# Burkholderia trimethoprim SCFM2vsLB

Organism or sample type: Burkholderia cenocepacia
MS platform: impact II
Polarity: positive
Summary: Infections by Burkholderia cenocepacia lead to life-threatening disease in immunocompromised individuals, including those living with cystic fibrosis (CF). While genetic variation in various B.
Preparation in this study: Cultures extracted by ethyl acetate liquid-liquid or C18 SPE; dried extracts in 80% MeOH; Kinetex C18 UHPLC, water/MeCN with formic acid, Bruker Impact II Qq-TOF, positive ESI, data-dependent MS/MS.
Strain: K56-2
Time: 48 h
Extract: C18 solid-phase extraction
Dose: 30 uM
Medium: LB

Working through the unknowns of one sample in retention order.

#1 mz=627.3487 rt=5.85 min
[70.065, 212] = C4H8N+
[120.080, 50] = C8H10N+
[127.086, 104] = C6H11N2O+
[155.081, 376] = C7H11N2O2+
[183.149, 44] = C10H19N2O+
[217.133, 254] = C13H17N2O+
[229.154, 874] = C11H21N2O3+
[230.157, 101]
[245.127, 115] = C14H17N2O2+
[252.133, 43] = C12H18N3O3+
[268.165, 22]
[270.144, 42] = C12H20N3O4+
[286.175, 358] = C13H24N3O4+
[337.222, 37]
[383.228, 242]
[627.348, 999] = C32H47N6O7+ precursor
Assignment: [M+H]+ of C32H46N6O7; probably Isoleucine, L-prolyl-phenylalanyl-prolylglycyl-prolyl-, CCC(C)C(NC(=O)C1CCCN1C(=O)CNC(=O)C1CCCN1C(=O)C(Cc1ccccc1)NC(=O)C1CCCN1)C(=O)O or a near isomer. Class: Polypeptides. (p = 0.71).
Chance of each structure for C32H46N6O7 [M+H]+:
  Isoleucine, L-prolyl-phenylalanyl-prolylglycyl-prolyl-, CCC(C)C(NC(=O)C1CCCN1C(=O)CNC(=O)C1CCCN1C(=O)C(Cc1ccccc1)NC(=O)C1CCCN1)C(=O)O 0.71
  CC(C)CC(NC(=O)C1CCCN1C(=O)CNC(=O)C1CCCN1C(=O)C(Cc1ccccc1)NC(=O)C1CCCN1)C(=O)O (in silico) 0.03
  not listed 0.26

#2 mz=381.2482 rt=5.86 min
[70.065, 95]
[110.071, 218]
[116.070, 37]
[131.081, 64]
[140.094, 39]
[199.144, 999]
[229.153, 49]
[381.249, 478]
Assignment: Low-mass fragments fit 70.065 C4H8N+. Formula candidates: C19H33N4O4+, score 0.13.

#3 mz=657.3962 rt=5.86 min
[70.065, 154] = C4H8N+
[98.059, 26]
[126.054, 63] = C6H8NO2+
[171.148, 174] = C9H19N2O+
[197.128, 54] = C10H17N2O2+
[199.143, 228] = C10H19N2O2+
[229.153, 21]
[263.138, 859] = C14H19N2O3+
[360.191, 999]
[459.259, 50]
[657.395, 534] = C34H53N6O7+ precursor
Assignment: [M+H]+ of C34H52N6O7; probably CC(C)C(N)C(=O)NC(C(=O)NC(C(=O)N1CCCC1C(=O)N1CCCC1C(=O)NC(Cc1ccccc1)C(=O)O)C(C)C)C(C)C or a near isomer. (p = 0.71).
Chance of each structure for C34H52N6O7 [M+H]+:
  CC(C)C(N)C(=O)NC(C(=O)NC(C(=O)N1CCCC1C(=O)N1CCCC1C(=O)NC(Cc1ccccc1)C(=O)O)C(C)C)C(C)C 0.71
  not listed 0.29

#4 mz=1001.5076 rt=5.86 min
[230.112, 190]
[233.127, 55] = C13H17N2O2+
[252.133, 46]
[261.122, 71]
[337.222, 272]
[365.217, 380]
[408.190, 45]
[440.249, 36]
[484.291, 35]
[505.243, 39]
[512.286, 42]
[528.280, 37]
[577.296, 44]
[594.323, 379]
[741.391, 38]
[744.406, 56]
[772.401, 75]
[1001.507, 999] = C50H69N10O12+ precursor
Assignment: Tentatively CCC(C)C(NC(=O)C1CCCN1C(=O)CNC(=O)C1CCCN1C(=O)C(Cc1ccccc1)NC(=O)C1CCCN1C(=O)C(N)Cc1ccc(O)cc1)C(=O)N1CCCC1C(=O)NC(CC(N)=O)C(=O)O or a related isomer (C50H68N10O12, [M+H]+). Class: Carboxylic acids and derivatives. (p = 0.51).
Chance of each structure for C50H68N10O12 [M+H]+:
  CCC(C)C(NC(=O)C1CCCN1C(=O)CNC(=O)C1CCCN1C(=O)C(Cc1ccccc1)NC(=O)C1CCCN1C(=O)C(N)Cc1ccc(O)cc1)C(=O)N1CCCC1C(=O)NC(CC(N)=O)C(=O)O 0.38
  not listed 0.62

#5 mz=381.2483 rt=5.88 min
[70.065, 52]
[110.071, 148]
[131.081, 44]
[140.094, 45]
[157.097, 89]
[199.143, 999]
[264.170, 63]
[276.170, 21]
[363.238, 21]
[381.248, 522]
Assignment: Low-mass fragments fit 70.065 C4H8N+. Formula candidates: C19H33N4O4+, score 0.33.

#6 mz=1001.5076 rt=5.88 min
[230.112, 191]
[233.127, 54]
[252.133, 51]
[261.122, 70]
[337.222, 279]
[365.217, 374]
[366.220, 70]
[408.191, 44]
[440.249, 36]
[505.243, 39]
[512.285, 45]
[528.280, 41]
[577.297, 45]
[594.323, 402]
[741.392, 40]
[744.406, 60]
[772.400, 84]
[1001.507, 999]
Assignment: Tentatively CCC(C)C(NC(=O)C1CCCN1C(=O)CNC(=O)C1CCCN1C(=O)C(Cc1ccccc1)NC(=O)C1CCCN1C(=O)C(N)Cc1ccc(O)cc1)C(=O)N1CCCC1C(=O)NC(CC(N)=O)C(=O)O or a related isomer (C50H68N10O12, [M+H]+). Class: Carboxylic acids and derivatives. (p = 0.51).
Chance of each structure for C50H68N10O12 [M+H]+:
  CCC(C)C(NC(=O)C1CCCN1C(=O)CNC(=O)C1CCCN1C(=O)C(Cc1ccccc1)NC(=O)C1CCCN1C(=O)C(N)Cc1ccc(O)cc1)C(=O)N1CCCC1C(=O)NC(CC(N)=O)C(=O)O 0.38
  not listed 0.62

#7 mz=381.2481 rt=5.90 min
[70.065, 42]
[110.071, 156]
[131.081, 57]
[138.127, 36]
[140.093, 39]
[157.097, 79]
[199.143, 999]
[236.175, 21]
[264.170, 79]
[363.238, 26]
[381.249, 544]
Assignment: Formula candidates: C19H33N4O4+, score 0.35.

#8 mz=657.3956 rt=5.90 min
[70.064, 125] = C4H8N+
[72.080, 53] = C4H10N+
[98.060, 23]
[126.054, 59] = C6H8NO2+
[169.133, 43] = C9H17N2O+
[171.148, 169] = C9H19N2O+
[195.112, 46] = C10H15N2O2+
[197.128, 50] = C10H17N2O2+
[199.143, 217] = C10H19N2O2+
[263.138, 839] = C14H19N2O3+
[360.191, 999]
[395.264, 20]
[459.259, 52]
[657.395, 511] = C34H53N6O7+ precursor
Assignment: [M+H]+ of C34H52N6O7; probably CC(C)C(N)C(=O)NC(C(=O)NC(C(=O)N1CCCC1C(=O)N1CCCC1C(=O)NC(Cc1ccccc1)C(=O)O)C(C)C)C(C)C or a near isomer. Class: Polypeptides. (p = 0.71).
Chance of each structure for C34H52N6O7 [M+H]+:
  CC(C)C(N)C(=O)NC(C(=O)NC(C(=O)N1CCCC1C(=O)N1CCCC1C(=O)NC(Cc1ccccc1)C(=O)O)C(C)C)C(C)C 0.71
  not listed 0.29

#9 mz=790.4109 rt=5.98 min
[70.065, 165] = C4H8N+
[120.080, 159] = C8H10N+
[136.075, 142] = C8H10NO+
[155.081, 198] = C7H11N2O2+
[183.149, 36] = C10H19N2O+
[217.133, 113] = C13H17N2O+
[229.154, 803] = C11H21N2O3+
[233.128, 229] = C13H17N2O2+
[245.128, 125] = C14H17N2O2+
[261.123, 231] = C14H17N2O3+
[286.175, 340]
[337.222, 65]
[383.228, 481]
[390.180, 53]
[408.190, 41]
[530.296, 37]
[572.341, 18]
[790.411, 999] = C41H56N7O9+ precursor
Assignment: [M+H]+ of C41H55N7O9; probably CCC(C)C(NC(=O)C1CCCN1C(=O)CNC(=O)C1CCCN1C(=O)C(Cc1ccccc1)NC(=O)C1CCCN1C(=O)C(N)Cc1ccc(O)cc1)C(=O)O or a near isomer. (p = 0.72).
Chance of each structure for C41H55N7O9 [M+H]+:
  CCC(C)C(NC(=O)C1CCCN1C(=O)CNC(=O)C1CCCN1C(=O)C(Cc1ccccc1)NC(=O)C1CCCN1C(=O)C(N)Cc1ccc(O)cc1)C(=O)O 0.72
  not listed 0.28

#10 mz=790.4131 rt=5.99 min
[70.065, 163] = C4H8N+
[120.080, 158] = C8H10N+
[127.086, 40] = C6H11N2O+
[136.075, 109] = C8H10NO+
[155.081, 176] = C7H11N2O2+
[183.149, 35] = C10H19N2O+
[217.133, 94] = C13H17N2O+
[229.154, 691] = C11H21N2O3+
[230.157, 77]
[233.128, 212] = C13H17N2O2+
[245.128, 89] = C14H17N2O2+
[261.123, 213] = C14H17N2O3+
[286.176, 326]
[337.223, 49]
[383.228, 443]
[408.192, 44]
[530.297, 30]
[790.411, 999] = C41H56N7O9+ precursor
Assignment: [M+H]+ of C41H55N7O9; probably CCC(C)C(NC(=O)C1CCCN1C(=O)CNC(=O)C1CCCN1C(=O)C(Cc1ccccc1)NC(=O)C1CCCN1C(=O)C(N)Cc1ccc(O)cc1)C(=O)O or a near isomer. (p = 0.73).
Chance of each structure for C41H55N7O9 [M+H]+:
  CCC(C)C(NC(=O)C1CCCN1C(=O)CNC(=O)C1CCCN1C(=O)C(Cc1ccccc1)NC(=O)C1CCCN1C(=O)C(N)Cc1ccc(O)cc1)C(=O)O 0.73
  not listed 0.27

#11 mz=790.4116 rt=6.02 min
[70.064, 158] = C4H8N+
[120.080, 173] = C8H10N+
[136.075, 125] = C8H10NO+
[155.081, 198] = C7H11N2O2+
[217.132, 99] = C13H17N2O+
[229.154, 793] = C11H21N2O3+
[233.128, 234] = C13H17N2O2+
[245.127, 94] = C14H17N2O2+
[261.122, 241] = C14H17N2O3+
[286.175, 325]
[337.222, 55]
[383.227, 479]
[390.181, 51]
[408.190, 38]
[530.296, 27]
[790.411, 999] = C41H56N7O9+ precursor
Assignment: [M+H]+ of C41H55N7O9; probably CCC(C)C(NC(=O)C1CCCN1C(=O)CNC(=O)C1CCCN1C(=O)C(Cc1ccccc1)NC(=O)C1CCCN1C(=O)C(N)Cc1ccc(O)cc1)C(=O)O or a near isomer. (p = 0.72).
Chance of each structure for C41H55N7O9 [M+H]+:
  CCC(C)C(NC(=O)C1CCCN1C(=O)CNC(=O)C1CCCN1C(=O)C(Cc1ccccc1)NC(=O)C1CCCN1C(=O)C(N)Cc1ccc(O)cc1)C(=O)O 0.72
  not listed 0.28

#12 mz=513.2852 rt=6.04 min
[70.065, 748] = C4H8N+
[86.096, 183] = C5H12N+
[101.071, 134] = C4H9N2O+
[118.086, 369] = C5H12NO2+
[169.133, 229] = C9H17N2O+
[197.128, 241] = C10H17N2O2+
[199.107, 308] = C9H15N2O3+
[217.133, 224] = C13H17N2O+
[227.102, 379]
[229.117, 134]
[245.115, 710]
[326.171, 120]
[342.181, 199]
[344.180, 999] = C20H26NO4+
[358.213, 87]
[427.269, 84]
[455.261, 220] = C25H35N4O4+
[513.283, 139] = C26H37N6O5+ precursor
Assignment: Best ion formula, uncertain: C26H37N6O5+. The call may need more than this one scan. (p = 0.57).
Chance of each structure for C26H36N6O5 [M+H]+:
  Angiotensin I/II (5-8), CCC(C)C(N)C(=O)NC(Cc1cnc[nH]1)C(=O)N1CCCC1C(=O)NC(Cc1ccccc1)C(=O)O 0.29
  CC(C)CC(N)C(=O)NC(Cc1cnc[nH]1)C(=O)N1CCCC1C(=O)NC(Cc1ccccc1)C(=O)O (in silico) 0.03
  not listed 0.68

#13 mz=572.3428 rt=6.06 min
[70.065, 314] = C4H8N+
[72.080, 50] = C4H10N+
[98.060, 85] = C5H8NO+
[120.080, 141] = C8H10N+
[126.054, 101] = C6H8NO2+
[167.117, 29] = C9H15N2O+
[169.133, 169] = C9H17N2O+
[195.112, 50] = C10H15N2O2+
[197.128, 168] = C10H17N2O2+
[217.133, 251] = C13H17N2O+
[218.136, 31]
[245.128, 171] = C14H17N2O2+
[263.138, 35] = C14H19N2O3+
[279.170, 151]
[360.191, 53] = C19H26N3O4+
[376.222, 215]
[473.275, 238] = C25H37N4O5+
[572.343, 999] = C30H46N5O6+ precursor
Assignment: Tentatively CC(C)CC(NC(=O)C(Cc1ccccc1)NC(=O)C1CCCN1C(=O)C1CCCN1C(=O)C(N)C(C)C)C(=O)O or a related isomer (C30H45N5O6, [M+H]+). Class: Polypeptides. (p = 0.62).
Chance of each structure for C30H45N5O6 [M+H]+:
  CC(C)CC(NC(=O)C(Cc1ccccc1)NC(=O)C1CCCN1C(=O)C1CCCN1C(=O)C(N)C(C)C)C(=O)O 0.62
  not listed 0.38

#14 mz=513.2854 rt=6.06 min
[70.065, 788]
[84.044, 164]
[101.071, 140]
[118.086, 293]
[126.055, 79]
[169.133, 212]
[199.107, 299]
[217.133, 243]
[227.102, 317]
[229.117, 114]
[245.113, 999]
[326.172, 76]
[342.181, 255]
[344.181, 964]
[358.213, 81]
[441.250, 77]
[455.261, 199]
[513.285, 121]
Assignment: Low-mass fragments fit 118.086 C5H12NO2+, 101.071 C4H9N2O+, 70.065 C4H8N+. Possible markers: 70.065 (proline immonium).

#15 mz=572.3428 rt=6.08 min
[70.065, 328] = C4H8N+
[72.080, 51] = C4H10N+
[98.059, 85] = C5H8NO+
[120.080, 144] = C8H10N+
[126.054, 107] = C6H8NO2+
[169.133, 172] = C9H17N2O+
[195.112, 50] = C10H15N2O2+
[197.128, 169] = C10H17N2O2+
[217.133, 250] = C13H17N2O+
[218.136, 34]
[245.128, 171] = C14H17N2O2+
[263.138, 35] = C14H19N2O3+
[279.170, 160] = C15H23N2O3+
[342.181, 29] = C19H24N3O3+
[360.191, 53] = C19H26N3O4+
[376.222, 220]
[473.275, 227] = C25H37N4O5+
[572.343, 999] = C30H46N5O6+ precursor
Assignment: Tentatively CC(C)CC(NC(=O)C(Cc1ccccc1)NC(=O)C1CCCN1C(=O)C1CCCN1C(=O)C(N)C(C)C)C(=O)O or a related isomer (C30H45N5O6, [M+H]+). Class: Polypeptides. (p = 0.62).
Chance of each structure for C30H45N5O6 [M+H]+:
  CC(C)CC(NC(=O)C(Cc1ccccc1)NC(=O)C1CCCN1C(=O)C1CCCN1C(=O)C(N)C(C)C)C(=O)O 0.62
  not listed 0.38

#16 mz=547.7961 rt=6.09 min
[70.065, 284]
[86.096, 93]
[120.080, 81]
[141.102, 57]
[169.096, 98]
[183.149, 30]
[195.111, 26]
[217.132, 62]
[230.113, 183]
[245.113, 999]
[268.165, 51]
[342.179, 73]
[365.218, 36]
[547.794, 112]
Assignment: Low-mass fragments fit 86.096 C5H12N+, 70.065 C4H8N+. Possible markers: 70.065 (proline immonium).

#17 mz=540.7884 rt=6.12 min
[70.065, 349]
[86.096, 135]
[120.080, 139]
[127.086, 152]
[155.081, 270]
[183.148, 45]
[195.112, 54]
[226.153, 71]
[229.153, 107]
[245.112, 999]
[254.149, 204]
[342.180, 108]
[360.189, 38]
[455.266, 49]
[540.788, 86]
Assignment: Low-mass fragments fit 86.096 C5H12N+, 70.065 C4H8N+. Possible markers: 70.065 (proline immonium).

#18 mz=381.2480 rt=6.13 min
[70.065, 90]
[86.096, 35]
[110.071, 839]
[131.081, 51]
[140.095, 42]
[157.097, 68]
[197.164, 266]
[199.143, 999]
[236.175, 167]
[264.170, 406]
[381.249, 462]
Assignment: Low-mass fragments fit 70.065 C4H8N+. Formula candidates: C19H33N4O4+, score 0.10.

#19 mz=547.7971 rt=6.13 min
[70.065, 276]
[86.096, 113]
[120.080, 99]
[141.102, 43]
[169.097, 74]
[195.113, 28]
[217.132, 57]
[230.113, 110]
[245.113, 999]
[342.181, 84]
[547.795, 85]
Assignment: Low-mass fragments fit 86.096 C5H12N+, 70.065 C4H8N+. Possible markers: 70.065 (proline immonium).

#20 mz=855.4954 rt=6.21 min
[70.065, 61] = C4H8N+
[126.055, 33]
[169.133, 81] = C9H17N2O+
[197.129, 151] = C10H17N2O2+
[199.107, 135] = C9H15N2O3+
[229.154, 28]
[263.139, 436] = C14H19N2O3+
[280.165, 55] = C14H22N3O3+
[296.196, 132] = C15H26N3O3+
[298.175, 477]
[360.191, 986]
[369.250, 111]
[379.233, 40]
[395.264, 45]
[397.244, 456]
[468.319, 47]
[496.313, 92]
[855.495, 999] = C43H67N8O10+ precursor
Assignment: Tentatively CC(C)C(NC(=O)C(NC(=O)C1CCCN1C(=O)C(N)C(C)O)C(C)C)C(=O)NC(C(=O)N1CCCC1C(=O)N1CCCC1C(=O)NC(Cc1ccccc1)C(=O)O)C(C)C or a related isomer (C43H66N8O10, [M+H]+). Class: Polypeptides. (p = 0.63).
Chance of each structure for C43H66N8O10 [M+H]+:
  CC(C)C(NC(=O)C(NC(=O)C1CCCN1C(=O)C(N)C(C)O)C(C)C)C(=O)NC(C(=O)N1CCCC1C(=O)N1CCCC1C(=O)NC(Cc1ccccc1)C(=O)O)C(C)C 0.63
  not listed 0.37

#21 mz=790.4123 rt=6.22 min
[70.065, 217] = C4H8N+
[120.080, 191] = C8H10N+
[136.075, 151] = C8H10NO+
[155.081, 226] = C7H11N2O2+
[183.149, 44] = C10H19N2O+
[217.133, 121] = C13H17N2O+
[229.154, 999] = C11H21N2O3+
[233.128, 271] = C13H17N2O2+
[245.128, 132] = C14H17N2O2+
[252.135, 58]
[261.122, 275] = C14H17N2O3+
[286.175, 423]
[337.223, 67]
[383.228, 603]
[390.181, 64]
[408.190, 56]
[530.295, 36]
[790.412, 999] = C41H56N7O9+ precursor
Assignment: [M+H]+ of C41H55N7O9; probably CCC(C)C(NC(=O)C1CCCN1C(=O)CNC(=O)C1CCCN1C(=O)C(Cc1ccccc1)NC(=O)C1CCCN1C(=O)C(N)Cc1ccc(O)cc1)C(=O)O or a near isomer. (p = 0.73).
Chance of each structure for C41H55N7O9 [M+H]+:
  CCC(C)C(NC(=O)C1CCCN1C(=O)CNC(=O)C1CCCN1C(=O)C(Cc1ccccc1)NC(=O)C1CCCN1C(=O)C(N)Cc1ccc(O)cc1)C(=O)O 0.73
  not listed 0.27

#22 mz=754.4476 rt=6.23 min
[70.064, 259] = C4H8N+
[86.096, 27]
[126.054, 62] = C6H8NO2+
[169.133, 298] = C9H17N2O+
[197.128, 818] = C10H17N2O2+
[215.138, 286] = C10H19N2O3+
[226.118, 78] = C10H16N3O3+
[263.138, 792] = C14H19N2O3+
[296.196, 642]
[340.161, 78]
[360.191, 999]
[395.264, 63]
[453.244, 30]
[653.360, 130] = C34H49N6O7+
[754.447, 994] = C39H60N7O8+ precursor
Assignment: C39H60N7O8+; most likely C39H59N7O8 as [M+H]+. No structure assigned. Class: Polypeptides. (p = 0.90).
Chance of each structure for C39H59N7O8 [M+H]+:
  CC(C)C(N)C(=O)N1CCCC1C(=O)NC(C(=O)NC(C(=O)N1CCCC1C(=O)N1CCCC1C(=O)NC(Cc1ccccc1)C(=O)O)C(C)C)C(C)C (in silico) 0.12
  not listed 0.88

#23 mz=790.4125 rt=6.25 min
[70.065, 194] = C4H8N+
[120.080, 189] = C8H10N+
[136.075, 153] = C8H10NO+
[155.081, 220] = C7H11N2O2+
[217.133, 111] = C13H17N2O+
[229.154, 959] = C11H21N2O3+
[230.157, 108]
[233.128, 266] = C13H17N2O2+
[245.128, 127] = C14H17N2O2+
[252.134, 46] = C12H18N3O3+
[261.123, 274] = C14H17N2O3+
[270.145, 51]
[286.176, 390]
[337.222, 60]
[383.228, 582]
[390.180, 59]
[408.190, 59]
[790.411, 999] = C41H56N7O9+ precursor
Assignment: [M+H]+ of C41H55N7O9; probably CCC(C)C(NC(=O)C1CCCN1C(=O)CNC(=O)C1CCCN1C(=O)C(Cc1ccccc1)NC(=O)C1CCCN1C(=O)C(N)Cc1ccc(O)cc1)C(=O)O or a near isomer. (p = 0.73).
Chance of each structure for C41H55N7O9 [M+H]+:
  CCC(C)C(NC(=O)C1CCCN1C(=O)CNC(=O)C1CCCN1C(=O)C(Cc1ccccc1)NC(=O)C1CCCN1C(=O)C(N)Cc1ccc(O)cc1)C(=O)O 0.73
  not listed 0.27

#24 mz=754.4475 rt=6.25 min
[70.064, 159] = C4H8N+
[116.070, 21]
[126.054, 53] = C6H8NO2+
[169.133, 270] = C9H17N2O+
[197.128, 726] = C10H17N2O2+
[215.138, 130] = C10H19N2O3+
[217.133, 27]
[229.154, 45] = C11H21N2O3+
[263.138, 700] = C14H19N2O3+
[296.196, 618]
[360.190, 968]
[395.264, 57]
[653.363, 44] = C34H49N6O7+
[754.448, 999] = C39H60N7O8+ precursor
Assignment: C39H60N7O8+; most likely C39H59N7O8 as [M+H]+. No structure assigned. Class: Polypeptides. (p = 0.90).
Chance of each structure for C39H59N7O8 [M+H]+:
  CC(C)C(N)C(=O)N1CCCC1C(=O)NC(C(=O)NC(C(=O)N1CCCC1C(=O)N1CCCC1C(=O)NC(Cc1ccccc1)C(=O)O)C(C)C)C(C)C (in silico) 0.12
  not listed 0.88

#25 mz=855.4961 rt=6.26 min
[70.064, 61] = C4H8N+
[169.133, 86] = C9H17N2O+
[171.112, 46] = C8H15N2O2+
[197.128, 164] = C10H17N2O2+
[199.106, 90] = C9H15N2O3+
[263.137, 441]
[280.165, 58] = C14H22N3O3+
[296.196, 133] = C15H26N3O3+
[298.175, 446]
[360.190, 999]
[369.248, 103]
[379.233, 43]
[395.264, 47]
[397.243, 461]
[468.317, 46]
[478.301, 33]
[496.311, 94]
[855.493, 952] = C43H67N8O10+ precursor
Assignment: Tentatively CC(C)C(NC(=O)C(NC(=O)C1CCCN1C(=O)C(N)C(C)O)C(C)C)C(=O)NC(C(=O)N1CCCC1C(=O)N1CCCC1C(=O)NC(Cc1ccccc1)C(=O)O)C(C)C or a related isomer (C43H66N8O10, [M+H]+). (p = 0.63).
Chance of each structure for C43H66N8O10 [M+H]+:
  CC(C)C(NC(=O)C(NC(=O)C1CCCN1C(=O)C(N)C(C)O)C(C)C)C(=O)NC(C(=O)N1CCCC1C(=O)N1CCCC1C(=O)NC(Cc1ccccc1)C(=O)O)C(C)C 0.63
  not listed 0.37
